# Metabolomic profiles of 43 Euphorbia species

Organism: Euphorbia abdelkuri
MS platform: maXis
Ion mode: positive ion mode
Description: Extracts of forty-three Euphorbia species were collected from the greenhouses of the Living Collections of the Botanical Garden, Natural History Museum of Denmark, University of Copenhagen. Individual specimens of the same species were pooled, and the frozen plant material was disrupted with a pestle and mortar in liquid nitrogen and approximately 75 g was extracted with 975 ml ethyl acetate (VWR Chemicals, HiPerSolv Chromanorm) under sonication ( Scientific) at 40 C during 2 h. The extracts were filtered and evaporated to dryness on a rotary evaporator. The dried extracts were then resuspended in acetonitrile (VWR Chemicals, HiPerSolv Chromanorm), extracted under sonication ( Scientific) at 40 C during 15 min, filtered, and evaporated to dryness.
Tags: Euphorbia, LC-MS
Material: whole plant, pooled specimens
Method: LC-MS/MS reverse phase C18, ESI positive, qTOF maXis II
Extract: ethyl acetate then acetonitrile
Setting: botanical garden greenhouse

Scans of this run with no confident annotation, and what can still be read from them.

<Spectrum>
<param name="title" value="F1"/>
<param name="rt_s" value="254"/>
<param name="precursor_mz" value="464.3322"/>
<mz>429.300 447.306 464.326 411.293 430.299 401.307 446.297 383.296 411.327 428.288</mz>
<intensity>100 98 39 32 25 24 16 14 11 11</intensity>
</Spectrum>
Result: Precursor loses NH3 to 447.306.

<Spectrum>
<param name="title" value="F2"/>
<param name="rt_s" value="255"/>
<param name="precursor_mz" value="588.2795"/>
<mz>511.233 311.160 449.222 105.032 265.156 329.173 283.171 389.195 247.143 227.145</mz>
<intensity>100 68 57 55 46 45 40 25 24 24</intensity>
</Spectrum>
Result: Best ion formula, uncertain: C31H42NO10+.

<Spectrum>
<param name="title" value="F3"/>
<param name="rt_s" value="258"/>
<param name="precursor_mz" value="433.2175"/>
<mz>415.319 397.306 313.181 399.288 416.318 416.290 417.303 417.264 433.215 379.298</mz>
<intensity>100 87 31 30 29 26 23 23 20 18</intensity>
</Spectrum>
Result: Best ion formula, uncertain: C22H34NaO7+. Some main peaks are unassigned, so the spectrum may be mixed.

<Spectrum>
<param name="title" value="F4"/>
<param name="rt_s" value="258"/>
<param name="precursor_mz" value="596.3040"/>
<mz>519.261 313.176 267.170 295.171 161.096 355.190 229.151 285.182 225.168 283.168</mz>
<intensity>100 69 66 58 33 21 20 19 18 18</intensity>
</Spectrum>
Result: Unassigned.

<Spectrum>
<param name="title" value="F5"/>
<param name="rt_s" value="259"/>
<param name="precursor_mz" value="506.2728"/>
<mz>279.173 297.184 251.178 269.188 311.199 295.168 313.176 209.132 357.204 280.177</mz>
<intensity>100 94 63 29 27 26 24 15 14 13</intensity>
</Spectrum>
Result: Best ion formula, uncertain: C27H40NO8+. Estimated probability 0.78.

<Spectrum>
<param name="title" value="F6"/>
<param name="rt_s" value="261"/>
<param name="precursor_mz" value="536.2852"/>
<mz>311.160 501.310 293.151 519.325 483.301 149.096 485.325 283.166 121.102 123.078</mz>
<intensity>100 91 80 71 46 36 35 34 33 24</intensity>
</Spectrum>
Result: Low-mass fragments fit 149.096 C10H13O+.

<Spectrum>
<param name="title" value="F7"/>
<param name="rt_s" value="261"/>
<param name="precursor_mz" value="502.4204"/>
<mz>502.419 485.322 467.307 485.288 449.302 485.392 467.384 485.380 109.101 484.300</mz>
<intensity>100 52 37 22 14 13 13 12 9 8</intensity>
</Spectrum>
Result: Precursor loses H2O + NH3 to 467.384. Low-mass fragments fit 109.101 C8H13+.

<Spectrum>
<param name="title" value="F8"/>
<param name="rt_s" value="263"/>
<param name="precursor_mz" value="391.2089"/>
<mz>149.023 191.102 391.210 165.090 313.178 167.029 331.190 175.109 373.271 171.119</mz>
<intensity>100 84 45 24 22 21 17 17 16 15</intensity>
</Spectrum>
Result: Peaks explained: 313.178 C20H25O3+, 165.090 C10H13O2+, 149.023 C8H5O3+. The ion is C22H31O6+.

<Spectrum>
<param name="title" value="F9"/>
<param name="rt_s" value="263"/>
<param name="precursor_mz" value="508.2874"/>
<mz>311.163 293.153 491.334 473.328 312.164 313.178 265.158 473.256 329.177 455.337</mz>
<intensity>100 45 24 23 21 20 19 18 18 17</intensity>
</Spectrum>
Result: Best ion formula, uncertain: C27H42NO8+. This ion alone may not settle the call. Some main peaks are unassigned, so the spectrum may be mixed.

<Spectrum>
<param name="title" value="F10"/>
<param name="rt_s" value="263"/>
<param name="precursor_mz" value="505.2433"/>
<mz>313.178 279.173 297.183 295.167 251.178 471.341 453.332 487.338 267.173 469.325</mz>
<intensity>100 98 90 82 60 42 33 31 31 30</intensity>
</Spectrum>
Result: Unassigned.

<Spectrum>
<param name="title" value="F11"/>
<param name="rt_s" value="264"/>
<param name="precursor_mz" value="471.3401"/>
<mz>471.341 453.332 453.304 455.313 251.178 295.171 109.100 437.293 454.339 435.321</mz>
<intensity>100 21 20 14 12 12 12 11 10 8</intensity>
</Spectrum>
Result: Low-mass fragments fit 109.100 C8H13+.

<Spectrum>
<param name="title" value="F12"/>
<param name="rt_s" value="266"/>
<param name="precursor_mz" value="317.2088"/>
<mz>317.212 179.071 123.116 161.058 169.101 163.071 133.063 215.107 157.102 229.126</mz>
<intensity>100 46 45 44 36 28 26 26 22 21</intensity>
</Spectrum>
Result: Low-mass fragments fit 123.116 C9H15+.

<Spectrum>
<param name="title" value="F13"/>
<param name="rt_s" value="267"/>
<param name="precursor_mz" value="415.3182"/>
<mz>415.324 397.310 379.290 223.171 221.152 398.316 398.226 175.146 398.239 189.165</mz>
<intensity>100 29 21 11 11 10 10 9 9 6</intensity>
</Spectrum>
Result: Not annotated.

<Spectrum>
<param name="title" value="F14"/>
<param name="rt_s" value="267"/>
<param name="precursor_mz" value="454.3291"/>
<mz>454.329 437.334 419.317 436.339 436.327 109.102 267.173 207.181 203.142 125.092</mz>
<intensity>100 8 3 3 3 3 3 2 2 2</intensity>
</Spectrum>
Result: Peaks explained: 267.173 C19H23O+, 203.142 C14H19O+. Best ion formula, uncertain: C29H44NO3+.

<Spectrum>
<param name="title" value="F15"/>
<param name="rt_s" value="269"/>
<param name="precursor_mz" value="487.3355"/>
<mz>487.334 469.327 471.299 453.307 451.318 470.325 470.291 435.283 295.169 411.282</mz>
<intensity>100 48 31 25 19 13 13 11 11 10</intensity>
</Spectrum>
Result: No annotation.

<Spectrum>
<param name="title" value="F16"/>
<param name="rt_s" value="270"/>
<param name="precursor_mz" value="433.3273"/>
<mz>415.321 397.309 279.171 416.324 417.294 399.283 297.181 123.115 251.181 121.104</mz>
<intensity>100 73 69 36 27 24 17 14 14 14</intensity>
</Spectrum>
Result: Unassigned.

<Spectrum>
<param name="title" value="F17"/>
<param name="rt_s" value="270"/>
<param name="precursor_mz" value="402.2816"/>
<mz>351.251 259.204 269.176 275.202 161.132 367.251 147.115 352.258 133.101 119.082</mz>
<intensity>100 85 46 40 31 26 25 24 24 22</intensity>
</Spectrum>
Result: The ion is C21H40NO6+. Estimated probability 0.99.

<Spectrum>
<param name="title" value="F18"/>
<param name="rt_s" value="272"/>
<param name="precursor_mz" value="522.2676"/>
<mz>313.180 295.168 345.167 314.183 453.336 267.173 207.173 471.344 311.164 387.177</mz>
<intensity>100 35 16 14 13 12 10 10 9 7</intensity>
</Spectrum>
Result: Best ion formula, uncertain: C27H40NO9+.

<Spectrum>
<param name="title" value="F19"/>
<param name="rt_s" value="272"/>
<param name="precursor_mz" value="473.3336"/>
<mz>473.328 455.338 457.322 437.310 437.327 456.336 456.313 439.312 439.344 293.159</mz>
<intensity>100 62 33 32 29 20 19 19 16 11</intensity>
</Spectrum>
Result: Precursor loses H2S to 439.344.

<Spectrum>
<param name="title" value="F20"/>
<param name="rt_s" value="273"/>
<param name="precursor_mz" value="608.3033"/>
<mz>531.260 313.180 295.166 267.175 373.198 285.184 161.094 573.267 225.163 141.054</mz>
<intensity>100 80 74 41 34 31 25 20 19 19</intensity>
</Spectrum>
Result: Precursor loses H2O + NH3 to 573.267. Peaks explained: 373.198 C22H29O5+, 295.166 C20H23O2+, 161.094 C11H13O+. The ion is C31H46NO11+. Likely class: Prenol lipids. Estimated probability 1.00.

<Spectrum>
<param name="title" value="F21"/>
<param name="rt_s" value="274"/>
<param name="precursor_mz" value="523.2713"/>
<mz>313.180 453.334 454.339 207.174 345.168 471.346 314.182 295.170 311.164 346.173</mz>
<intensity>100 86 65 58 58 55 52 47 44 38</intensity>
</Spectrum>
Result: No confident match or formula.

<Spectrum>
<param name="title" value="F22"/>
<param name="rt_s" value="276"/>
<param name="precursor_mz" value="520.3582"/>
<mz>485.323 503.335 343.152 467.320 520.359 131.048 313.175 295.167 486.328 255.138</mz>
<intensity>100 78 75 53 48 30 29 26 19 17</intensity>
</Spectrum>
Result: Not annotated.

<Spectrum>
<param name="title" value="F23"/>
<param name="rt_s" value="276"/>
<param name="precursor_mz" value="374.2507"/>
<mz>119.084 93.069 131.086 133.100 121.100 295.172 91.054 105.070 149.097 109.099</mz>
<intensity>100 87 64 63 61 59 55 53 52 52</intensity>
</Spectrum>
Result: The ion is C19H36NO6+. A better scan would help confirm this.

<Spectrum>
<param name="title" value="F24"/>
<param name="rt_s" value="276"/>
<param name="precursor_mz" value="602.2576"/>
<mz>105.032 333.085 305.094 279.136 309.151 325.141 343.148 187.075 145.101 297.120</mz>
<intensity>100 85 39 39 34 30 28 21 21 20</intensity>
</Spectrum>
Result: Low-mass fragments fit 145.101 C11H13+.

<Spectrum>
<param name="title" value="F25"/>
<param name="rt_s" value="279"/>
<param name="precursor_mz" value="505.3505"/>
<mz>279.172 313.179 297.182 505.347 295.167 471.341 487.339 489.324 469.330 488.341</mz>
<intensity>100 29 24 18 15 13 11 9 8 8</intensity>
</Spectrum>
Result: Precursor loses H2O to 487.339. Peaks explained: 487.339 C30H47O5+, 469.330 C30H45O4+. Best ion formula, uncertain: C30H49O6+. Some main peaks are unassigned, so the spectrum may be mixed.

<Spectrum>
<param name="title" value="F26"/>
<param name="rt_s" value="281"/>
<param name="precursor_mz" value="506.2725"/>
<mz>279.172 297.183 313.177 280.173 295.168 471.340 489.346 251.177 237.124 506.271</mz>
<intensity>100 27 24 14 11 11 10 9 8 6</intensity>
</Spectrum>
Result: Fragment formulas: 297.183 C20H25O2+, 279.172 C20H23O+. Likely formula C27H36O8 ([M+NH4]+, ion C27H40NO8+). Estimated probability 0.83.

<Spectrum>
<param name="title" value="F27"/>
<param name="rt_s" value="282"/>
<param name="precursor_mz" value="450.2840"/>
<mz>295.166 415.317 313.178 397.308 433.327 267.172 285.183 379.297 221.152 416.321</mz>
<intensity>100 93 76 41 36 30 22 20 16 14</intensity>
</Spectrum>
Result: Unknown.

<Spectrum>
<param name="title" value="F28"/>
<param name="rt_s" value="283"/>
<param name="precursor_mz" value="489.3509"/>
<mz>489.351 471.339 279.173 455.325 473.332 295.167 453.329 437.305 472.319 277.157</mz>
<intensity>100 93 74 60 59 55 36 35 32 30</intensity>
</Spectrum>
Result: Precursor loses H2O to 471.339, 2 H2O to 453.329.

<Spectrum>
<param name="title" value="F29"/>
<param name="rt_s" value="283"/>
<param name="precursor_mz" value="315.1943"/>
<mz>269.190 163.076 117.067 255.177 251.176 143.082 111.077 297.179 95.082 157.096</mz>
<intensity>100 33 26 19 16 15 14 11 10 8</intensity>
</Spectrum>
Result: The ion is C20H27O3+.

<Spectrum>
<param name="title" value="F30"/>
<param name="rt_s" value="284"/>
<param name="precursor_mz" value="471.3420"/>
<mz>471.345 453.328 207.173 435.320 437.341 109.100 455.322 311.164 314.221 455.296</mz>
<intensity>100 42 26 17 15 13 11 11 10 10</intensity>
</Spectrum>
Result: Precursor loses 2 H2O to 435.320. Low-mass fragments fit 109.100 C8H13+. Tentative formulas, best first: C25H47N2O6+ 0.17.

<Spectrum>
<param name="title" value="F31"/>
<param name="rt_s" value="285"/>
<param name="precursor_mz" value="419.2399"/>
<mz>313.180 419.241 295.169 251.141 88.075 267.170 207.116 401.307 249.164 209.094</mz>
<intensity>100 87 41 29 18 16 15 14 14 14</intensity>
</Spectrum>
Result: Best ion formula, uncertain: C24H35O6+.

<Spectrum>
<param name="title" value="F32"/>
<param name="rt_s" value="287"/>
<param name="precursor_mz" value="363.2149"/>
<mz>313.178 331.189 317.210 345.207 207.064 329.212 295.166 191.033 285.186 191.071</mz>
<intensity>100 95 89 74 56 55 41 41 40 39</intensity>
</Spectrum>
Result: Precursor loses CH4O to 331.189, CH2O2 to 317.210. Likely formula C21H30O5 ([M+H]+, ion C21H31O5+).

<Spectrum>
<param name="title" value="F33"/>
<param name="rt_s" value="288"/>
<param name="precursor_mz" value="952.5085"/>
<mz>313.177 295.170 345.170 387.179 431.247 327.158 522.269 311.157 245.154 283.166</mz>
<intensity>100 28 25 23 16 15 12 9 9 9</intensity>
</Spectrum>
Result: Unassigned.

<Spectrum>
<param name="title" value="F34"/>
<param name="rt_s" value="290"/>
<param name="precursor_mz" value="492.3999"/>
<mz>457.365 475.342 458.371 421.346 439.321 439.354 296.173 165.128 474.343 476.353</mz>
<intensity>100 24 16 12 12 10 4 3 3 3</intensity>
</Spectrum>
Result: Tentative formulas, best first: C30H54NO4+ 0.12.
